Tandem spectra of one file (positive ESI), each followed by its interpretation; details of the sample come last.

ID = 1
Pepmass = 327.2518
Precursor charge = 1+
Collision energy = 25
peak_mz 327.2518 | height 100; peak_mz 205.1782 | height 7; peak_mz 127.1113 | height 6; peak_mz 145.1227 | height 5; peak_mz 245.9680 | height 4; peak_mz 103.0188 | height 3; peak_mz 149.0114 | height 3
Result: Composition C19H35O4+; not identified further. This scan alone may not settle the call. Retention time: 16.8 min.

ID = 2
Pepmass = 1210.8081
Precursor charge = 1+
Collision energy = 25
peak_mz 259.1677 | height 100 | label C17H23O2+; peak_mz 1129.8918 | height 22; peak_mz 771.4817 | height 12; peak_mz 431.4681 | height 12; peak_mz 821.9427 | height 11; peak_mz 772.2600 | height 11; peak_mz 335.1299 | height 11; peak_mz 348.9293 | height 11; peak_mz 145.1214 | height 11 | label C8H17O2+; peak_mz 696.3668 | height 10
peak_mz 1111.2319 | height 10; peak_mz 1054.4388 | height 10; peak_mz 101.9825 | height 9 | label C2NO4+; peak_mz 763.0819 | height 9; peak_mz 677.8038 | height 9; peak_mz 1067.2947 | height 9; peak_mz 380.1463 | height 9
Result: Tentative composition C61H109N11NaO12+. This scan alone may not settle the call. Estimated probability 0.69. Retention time: 17.1 min.
Chance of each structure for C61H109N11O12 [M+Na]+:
  Cyclosporin B, CC=CCC(C)C(O)C1C(=O)NC(C)C(=O)N(C)CC(=O)N(C)C(CC(C)C)C(=O)NC(C(C)C)C(=O)N(C)C(CC(C)C)C(=O)NC(C)C(=O)NC(C)C(=O)N(C)C(CC(C)C)C(=O)N(C)C(CC(C)C)C(=O)N(C)C(C(C)C)C(=O)N1C, p=14%
  Cyclosporin E, CC=CCC(C)C(O)C1C(=O)NC(CC)C(=O)N(C)CC(=O)N(C)C(CC(C)C)C(=O)NC(C(C)C)C(=O)N(C)C(CC(C)C)C(=O)NC(C)C(=O)NC(C)C(=O)N(C)C(CC(C)C)C(=O)N(C)C(CC(C)C)C(=O)NC(C(C)C)C(=O)N1C, p=5%
  cyclosporin A metabolite M21, CC=CCC(C)C(O)C1C(=O)NC(CC)C(=O)N(C)CC(=O)NC(CC(C)C)C(=O)NC(C(C)C)C(=O)N(C)C(CC(C)C)C(=O)NC(C)C(=O)NC(C)C(=O)N(C)C(CC(C)C)C(=O)N(C)C(CC(C)C)C(=O)N(C)C(C(C)C)C(=O)N1C, p=3%
  something else, p=78%

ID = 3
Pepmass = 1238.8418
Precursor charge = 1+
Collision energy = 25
peak_mz 259.1680 | height 100 | label C17H23O2+; peak_mz 1238.8401 | height 37 | label precursor; peak_mz 1129.9102 | height 11; peak_mz 282.7387 | height 5; peak_mz 720.8489 | height 5; peak_mz 258.9845 | height 5; peak_mz 392.8531 | height 5; peak_mz 938.8715 | height 5; peak_mz 283.3123 | height 5; peak_mz 546.7484 | height 5
peak_mz 376.9724 | height 5; peak_mz 635.8055 | height 5; peak_mz 299.7589 | height 5; peak_mz 473.1909 | height 5; peak_mz 613.2104 | height 5; peak_mz 261.0439 | height 5; peak_mz 142.8135 | height 4; peak_mz 274.9904 | height 4; peak_mz 122.1437 | height 4
Result: Tentatively CC=CCC(C)C(O)C1C(=O)NC(CC)C(=O)N(C)C(C)C(=O)N(C)C(CC(C)C)C(=O)NC(C(C)C)C(=O)N(C)C(CC(C)C)C(=O)NC(C)C(=O)NC(C)C(=O)N(C)C(CC(C)C)C(=O)N(C)C(CC(C)C)C(=O)N(C)C(C(C)C)C(=O)N1C or a related isomer (C63H113N11O12, [M+Na]+). Likely class: Peptidomimetics. This scan alone may not settle the call. Estimated probability 0.52. Retention time: 17.4 min.
Chance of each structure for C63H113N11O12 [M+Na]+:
  Alisporivir, CC=CCC(C)C(O)C1C(=O)NC(CC)C(=O)N(C)C(C)C(=O)N(CC)C(C(C)C)C(=O)NC(C(C)C)C(=O)N(C)C(CC(C)C)C(=O)NC(C)C(=O)NC(C)C(=O)N(C)C(CC(C)C)C(=O)N(C)C(CC(C)C)C(=O)N(C)C(C(C)C)C(=O)N1C, p=29%
  CC=CCC(C)C(O)C1C(=O)NC(CC)C(=O)N(C)C(C)C(=O)N(C)C(CC(C)C)C(=O)NC(C(C)C)C(=O)N(C)C(CC(C)C)C(=O)NC(C)C(=O)NC(C)C(=O)N(C)C(CC(C)C)C(=O)N(C)C(CC(C)C)C(=O)N(C)C(C(C)C)C(=O)N1C, p=12%
  Cyclosporin D, CC=CCC(C)C(O)C1C(=O)NC(C(C)C)C(=O)N(C)CC(=O)N(C)C(CC(C)C)C(=O)NC(C(C)C)C(=O)N(C)C(CC(C)C)C(=O)NC(C)C(=O)NC(C)C(=O)N(C)C(CC(C)C)C(=O)N(C)C(CC(C)C)C(=O)N(C)C(C(C)C)C(=O)N1C, p=5%
  CC=CCC(C)C(O)C1C(=O)NC(CC)C(=O)N(C)CC(=O)N(C)C(CC(C)C)C(=O)NC(C(C)C)C(=O)N(C)C(CC(C)C)C(=O)NC(C)C(=O)N(C)C(C)C(=O)N(C)C(CC(C)C)C(=O)N(C)C(CC(C)C)C(=O)N(C)C(C(C)C)C(=O)N1C, p=5%
  CC=CCC(C)C(O)C1C(=O)NC(CC)C(=O)N(C)CC(=O)N(C)C(CC(C)C)C(=O)NC(C(C)C)C(=O)N(C)C(CC(C)C)C(=O)NC(CC)C(=O)NC(C)C(=O)N(C)C(CC(C)C)C(=O)N(C)C(CC(C)C)C(=O)N(C)C(C(C)C)C(=O)N1C, p=3%
  something else, p=46%

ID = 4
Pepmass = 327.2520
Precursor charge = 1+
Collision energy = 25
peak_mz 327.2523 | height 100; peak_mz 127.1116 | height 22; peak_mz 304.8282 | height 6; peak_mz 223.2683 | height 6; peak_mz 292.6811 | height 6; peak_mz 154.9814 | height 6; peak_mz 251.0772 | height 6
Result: Tentative composition C19H35O4+. This scan alone may not settle the call. Retention time: 16.6 min.

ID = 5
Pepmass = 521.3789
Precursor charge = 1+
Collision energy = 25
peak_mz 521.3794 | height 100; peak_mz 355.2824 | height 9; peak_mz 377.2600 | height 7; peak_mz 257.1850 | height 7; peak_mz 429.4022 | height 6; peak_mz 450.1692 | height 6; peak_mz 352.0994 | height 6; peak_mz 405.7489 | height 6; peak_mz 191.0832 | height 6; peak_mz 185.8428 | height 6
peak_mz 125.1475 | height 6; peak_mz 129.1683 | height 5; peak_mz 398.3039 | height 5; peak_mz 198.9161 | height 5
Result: Tentative composition C29H54NaO6+. This scan alone may not settle the call. Retention time: 16.8 min.

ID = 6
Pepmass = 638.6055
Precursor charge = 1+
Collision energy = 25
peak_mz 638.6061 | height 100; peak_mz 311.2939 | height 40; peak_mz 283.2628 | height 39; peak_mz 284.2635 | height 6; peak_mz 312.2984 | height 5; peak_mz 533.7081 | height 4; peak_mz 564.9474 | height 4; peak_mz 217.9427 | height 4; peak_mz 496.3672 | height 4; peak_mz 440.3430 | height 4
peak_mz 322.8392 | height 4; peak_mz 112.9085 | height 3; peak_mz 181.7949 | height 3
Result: Composition C40H80NO4+; not identified further. This scan alone may not settle the call. Retention time: 16.9 min.

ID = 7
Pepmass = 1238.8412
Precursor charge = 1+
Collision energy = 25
peak_mz 259.1682 | height 100 | label C17H23O2+; peak_mz 1238.8383 | height 54 | label precursor; peak_mz 1129.9084 | height 13; peak_mz 315.7870 | height 8; peak_mz 1134.4384 | height 7; peak_mz 935.7260 | height 7; peak_mz 448.6899 | height 7; peak_mz 377.3554 | height 7; peak_mz 442.9524 | height 7; peak_mz 299.0805 | height 7
peak_mz 121.1638 | height 7; peak_mz 635.0339 | height 6; peak_mz 810.3365 | height 6; peak_mz 192.2092 | height 6; peak_mz 844.6926 | height 6; peak_mz 106.9287 | height 6; peak_mz 817.1399 | height 6
Result: C63H113N11NaO12+; most likely C63H113N11O12 as [M+Na]+. No structure assigned. This scan alone may not settle the call. Estimated probability 0.72. Retention time: 17.2 min.
Chance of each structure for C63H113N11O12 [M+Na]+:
  Alisporivir, CC=CCC(C)C(O)C1C(=O)NC(CC)C(=O)N(C)C(C)C(=O)N(CC)C(C(C)C)C(=O)NC(C(C)C)C(=O)N(C)C(CC(C)C)C(=O)NC(C)C(=O)NC(C)C(=O)N(C)C(CC(C)C)C(=O)N(C)C(CC(C)C)C(=O)N(C)C(C(C)C)C(=O)N1C, p=23%
  CC=CCC(C)C(O)C1C(=O)NC(CC)C(=O)N(C)C(C)C(=O)N(C)C(CC(C)C)C(=O)NC(C(C)C)C(=O)N(C)C(CC(C)C)C(=O)NC(C)C(=O)NC(C)C(=O)N(C)C(CC(C)C)C(=O)N(C)C(CC(C)C)C(=O)N(C)C(C(C)C)C(=O)N1C, p=6%
  CC=CCC(C)C(O)C1C(=O)NC(CC)C(=O)N(C)CC(=O)N(C)C(CC(C)C)C(=O)NC(C(C)C)C(=O)N(C)C(CC(C)C)C(=O)NC(C)C(=O)N(C)C(C)C(=O)N(C)C(CC(C)C)C(=O)N(C)C(CC(C)C)C(=O)N(C)C(C(C)C)C(=O)N1C, p=3%
  something else, p=68%

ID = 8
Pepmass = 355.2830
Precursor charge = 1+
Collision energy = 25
peak_mz 355.2833 | height 100 | label precursor; peak_mz 127.1109 | height 5 | label C8H15O+; peak_mz 285.0087 | height 4; peak_mz 155.1413 | height 3 | label C10H19O+; peak_mz 205.1792 | height 3 | label C11H25O3+; peak_mz 109.1008 | height 2 | label C8H13+; peak_mz 145.1208 | height 2 | label C8H17O2+; peak_mz 108.9756 | height 2; peak_mz 204.0775 | height 2; peak_mz 181.9884 | height 2
Result: Composition C21H39O4+; not identified further. This scan alone may not settle the call. Estimated probability 0.96. Retention time: 16.8 min.

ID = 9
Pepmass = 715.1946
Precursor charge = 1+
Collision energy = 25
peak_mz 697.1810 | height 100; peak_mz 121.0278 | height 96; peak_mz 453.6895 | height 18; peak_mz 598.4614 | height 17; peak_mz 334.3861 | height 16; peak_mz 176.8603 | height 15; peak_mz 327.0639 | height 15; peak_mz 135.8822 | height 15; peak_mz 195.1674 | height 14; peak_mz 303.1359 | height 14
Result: Losses from the precursor: H2O to 697.1810. Formula candidates: C28H40KN2O17+ 0.79. Top candidate: [M+K]+ of C28H40N2O17. If C28H40KN2O17+: assigned ions: 697.1810 C28H38KN2O16+, 327.0639 C21H11O4+, 303.1359 C21H19O2+, 121.0278 C7H5O2+. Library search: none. Retention time: 16.6 min.

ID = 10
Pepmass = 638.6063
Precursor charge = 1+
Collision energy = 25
peak_mz 638.6060 | height 100 | label precursor; peak_mz 311.2935 | height 45 | label C20H39O2+; peak_mz 283.2625 | height 45 | label C18H35O2+; peak_mz 380.4212 | height 6; peak_mz 140.1217 | height 6; peak_mz 438.1910 | height 6; peak_mz 393.8921 | height 6; peak_mz 110.8817 | height 6; peak_mz 144.9334 | height 5; peak_mz 122.0280 | height 5
peak_mz 438.9493 | height 5
Result: Tentative composition C40H80NO4+. Estimated probability 0.52. Retention time: 16.9 min.

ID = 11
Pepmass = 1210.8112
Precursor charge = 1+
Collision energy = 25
peak_mz 259.1682 | height 100 | label C17H23O2+; peak_mz 203.1043 | height 2
Result: Tentative composition C61H109N11NaO12+. This scan alone may not settle the call. Estimated probability 0.70. Retention time: 17.4 min.
Chance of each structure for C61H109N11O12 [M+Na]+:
  Cyclosporin B, CC=CCC(C)C(O)C1C(=O)NC(C)C(=O)N(C)CC(=O)N(C)C(CC(C)C)C(=O)NC(C(C)C)C(=O)N(C)C(CC(C)C)C(=O)NC(C)C(=O)NC(C)C(=O)N(C)C(CC(C)C)C(=O)N(C)C(CC(C)C)C(=O)N(C)C(C(C)C)C(=O)N1C, p=14%
  Cyclosporin E, CC=CCC(C)C(O)C1C(=O)NC(CC)C(=O)N(C)CC(=O)N(C)C(CC(C)C)C(=O)NC(C(C)C)C(=O)N(C)C(CC(C)C)C(=O)NC(C)C(=O)NC(C)C(=O)N(C)C(CC(C)C)C(=O)N(C)C(CC(C)C)C(=O)NC(C(C)C)C(=O)N1C, p=5%
  cyclosporin A metabolite M21, CC=CCC(C)C(O)C1C(=O)NC(CC)C(=O)N(C)CC(=O)NC(CC(C)C)C(=O)NC(C(C)C)C(=O)N(C)C(CC(C)C)C(=O)NC(C)C(=O)NC(C)C(=O)N(C)C(CC(C)C)C(=O)N(C)C(CC(C)C)C(=O)N(C)C(C(C)C)C(=O)N1C, p=3%
  something else, p=78%

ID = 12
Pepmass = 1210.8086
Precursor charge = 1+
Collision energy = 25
peak_mz 259.1685 | height 100 | label C17H23O2+; peak_mz 1129.8964 | height 38; peak_mz 257.1556 | height 15 | label C6H21N6O5+; peak_mz 665.7936 | height 15; peak_mz 793.7355 | height 15; peak_mz 193.9214 | height 14; peak_mz 536.2491 | height 13; peak_mz 838.1908 | height 13; peak_mz 408.2899 | height 12 | label C16H38N7O5+; peak_mz 486.5496 | height 12
peak_mz 468.4865 | height 12 | label C29H62N3O+; peak_mz 197.2214 | height 11; peak_mz 124.0936 | height 11; peak_mz 767.8722 | height 11; peak_mz 137.0056 | height 11; peak_mz 200.8723 | height 11
Result: Tentative composition C61H109N11NaO12+. This scan alone may not settle the call. Estimated probability 0.70. Retention time: 17.0 min.
Chance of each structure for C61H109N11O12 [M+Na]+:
  Cyclosporin B, CC=CCC(C)C(O)C1C(=O)NC(C)C(=O)N(C)CC(=O)N(C)C(CC(C)C)C(=O)NC(C(C)C)C(=O)N(C)C(CC(C)C)C(=O)NC(C)C(=O)NC(C)C(=O)N(C)C(CC(C)C)C(=O)N(C)C(CC(C)C)C(=O)N(C)C(C(C)C)C(=O)N1C, p=14%
  Cyclosporin E, CC=CCC(C)C(O)C1C(=O)NC(CC)C(=O)N(C)CC(=O)N(C)C(CC(C)C)C(=O)NC(C(C)C)C(=O)N(C)C(CC(C)C)C(=O)NC(C)C(=O)NC(C)C(=O)N(C)C(CC(C)C)C(=O)N(C)C(CC(C)C)C(=O)NC(C(C)C)C(=O)N1C, p=5%
  cyclosporin A metabolite M21, CC=CCC(C)C(O)C1C(=O)NC(CC)C(=O)N(C)CC(=O)NC(CC(C)C)C(=O)NC(C(C)C)C(=O)N(C)C(CC(C)C)C(=O)NC(C)C(=O)NC(C)C(=O)N(C)C(CC(C)C)C(=O)N(C)C(CC(C)C)C(=O)N(C)C(C(C)C)C(=O)N1C, p=3%
  something else, p=78%

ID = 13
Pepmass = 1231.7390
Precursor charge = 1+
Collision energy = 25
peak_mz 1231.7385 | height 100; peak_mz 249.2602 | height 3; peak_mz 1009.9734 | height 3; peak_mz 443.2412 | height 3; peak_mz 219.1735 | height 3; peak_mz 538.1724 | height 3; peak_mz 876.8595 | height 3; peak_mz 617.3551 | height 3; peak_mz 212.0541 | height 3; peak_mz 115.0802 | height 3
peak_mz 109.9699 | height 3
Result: Tentative composition C61H105KN10NaO12+. This ion alone may not settle the call. Retention time: 17.3 min.

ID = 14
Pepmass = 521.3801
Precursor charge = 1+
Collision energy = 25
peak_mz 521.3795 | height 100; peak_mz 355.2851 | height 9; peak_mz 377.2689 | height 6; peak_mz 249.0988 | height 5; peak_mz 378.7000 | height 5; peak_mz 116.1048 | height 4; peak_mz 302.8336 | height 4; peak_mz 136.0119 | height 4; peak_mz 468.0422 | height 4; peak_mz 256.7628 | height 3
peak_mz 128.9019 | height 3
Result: Tentative composition C29H54NaO6+. This scan alone may not settle the call. Retention time: 16.7 min.

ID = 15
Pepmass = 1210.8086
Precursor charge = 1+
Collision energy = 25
peak_mz 259.1685 | height 100 | label C17H23O2+; peak_mz 1129.8838 | height 57; peak_mz 469.9974 | height 32; peak_mz 374.2437 | height 31 | label C24H33NNaO+; peak_mz 908.9957 | height 30; peak_mz 109.9628 | height 28
Result: Tentative composition C61H109N11NaO12+. This scan alone may not settle the call. Estimated probability 0.70. Retention time: 17.0 min.
Chance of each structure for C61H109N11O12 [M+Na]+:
  Cyclosporin E, CC=CCC(C)C(O)C1C(=O)NC(CC)C(=O)N(C)CC(=O)N(C)C(CC(C)C)C(=O)NC(C(C)C)C(=O)N(C)C(CC(C)C)C(=O)NC(C)C(=O)NC(C)C(=O)N(C)C(CC(C)C)C(=O)N(C)C(CC(C)C)C(=O)NC(C(C)C)C(=O)N1C, p=6%
  Cyclosporin B, CC=CCC(C)C(O)C1C(=O)NC(C)C(=O)N(C)CC(=O)N(C)C(CC(C)C)C(=O)NC(C(C)C)C(=O)N(C)C(CC(C)C)C(=O)NC(C)C(=O)NC(C)C(=O)N(C)C(CC(C)C)C(=O)N(C)C(CC(C)C)C(=O)N(C)C(C(C)C)C(=O)N1C, p=6%
  cyclosporin A metabolite M21, CC=CCC(C)C(O)C1C(=O)NC(CC)C(=O)N(C)CC(=O)NC(CC(C)C)C(=O)NC(C(C)C)C(=O)N(C)C(CC(C)C)C(=O)NC(C)C(=O)NC(C)C(=O)N(C)C(CC(C)C)C(=O)N(C)C(CC(C)C)C(=O)N(C)C(C(C)C)C(=O)N1C, p=4%
  CC=CCC(C)C(O)C1C(=O)NC(CC)C(=O)N(C)CC(=O)N(C)C(C(C)C)C(=O)NC(C(C)C)C(=O)N(C)C(CC(C)C)C(=O)NC(C)C(=O)NC(C)C(=O)N(C)C(CC(C)C)C(=O)N(C)C(CC(C)C)C(=O)N(C)C(C(C)C)C(=O)N1C, p=3%
  something else, p=81%

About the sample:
Organism or sample type: Hevea guianensis
Acquired on: Thermo LTQ XL
Material: latex
Method: positive mode, reversed phase C18
This injection: chromatography: Reversed phase; CERI L-column3 C18 Metal-Free column (100 x 2mm, 2µm)
Dataset: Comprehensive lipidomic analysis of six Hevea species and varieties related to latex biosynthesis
